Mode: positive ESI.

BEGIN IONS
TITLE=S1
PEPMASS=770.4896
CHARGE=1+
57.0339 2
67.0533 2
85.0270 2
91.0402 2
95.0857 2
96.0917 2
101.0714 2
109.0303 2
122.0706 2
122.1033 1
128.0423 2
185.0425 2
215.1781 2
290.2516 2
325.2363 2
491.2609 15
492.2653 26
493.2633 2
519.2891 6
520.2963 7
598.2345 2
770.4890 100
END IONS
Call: Fragments with one fitting formula: 101.0714 C4H9N2O+, 95.0857 C7H11+, 57.0339 C3H5O+. Elutes at 6.1 min.

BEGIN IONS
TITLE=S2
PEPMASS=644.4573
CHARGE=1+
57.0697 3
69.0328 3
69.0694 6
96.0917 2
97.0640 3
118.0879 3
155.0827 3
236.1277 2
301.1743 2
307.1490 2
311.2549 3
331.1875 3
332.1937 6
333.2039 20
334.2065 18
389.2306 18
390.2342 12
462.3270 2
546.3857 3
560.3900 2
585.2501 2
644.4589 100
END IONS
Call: Fragments with one fitting formula: 69.0694 C5H9+, 57.0697 C4H9+. Elutes at 6.3 min.

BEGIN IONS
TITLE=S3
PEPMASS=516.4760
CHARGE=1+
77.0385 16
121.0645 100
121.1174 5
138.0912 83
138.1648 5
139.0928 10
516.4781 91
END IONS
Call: Tentatively N-[2-(4-hydroxyphenyl)ethyl]hexacosanamide, CCCCCCCCCCCCCCCCCCCCCCCCCC(=O)NCCc1ccc(O)cc1 or a related isomer (C34H61NO2, [M+H]+). Class: Phenols. (p = 0.55). Elutes at 8.2 min.
Fragment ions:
- 77.0385: C6H5+
- 121.0645: C8H9O+
- 138.0912: C8H12NO+
- 516.4781: precursor
Possible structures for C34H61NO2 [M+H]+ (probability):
- N-[2-(4-hydroxyphenyl)ethyl]hexacosanamide, CCCCCCCCCCCCCCCCCCCCCCCCCC(=O)NCCc1ccc(O)cc1: 0.55
- none of these: 0.45

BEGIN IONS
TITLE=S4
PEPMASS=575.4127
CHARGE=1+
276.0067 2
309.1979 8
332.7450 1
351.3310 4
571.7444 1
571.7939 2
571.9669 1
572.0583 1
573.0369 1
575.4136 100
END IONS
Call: Best ion formula, uncertain: C29H60NaO9+. This ion alone may not settle the call. Elutes at 8.4 min.

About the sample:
Species: Thapsia garganica
Preparation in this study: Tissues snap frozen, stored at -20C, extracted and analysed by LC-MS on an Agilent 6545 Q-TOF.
Study: Thapsia Chemical Defense
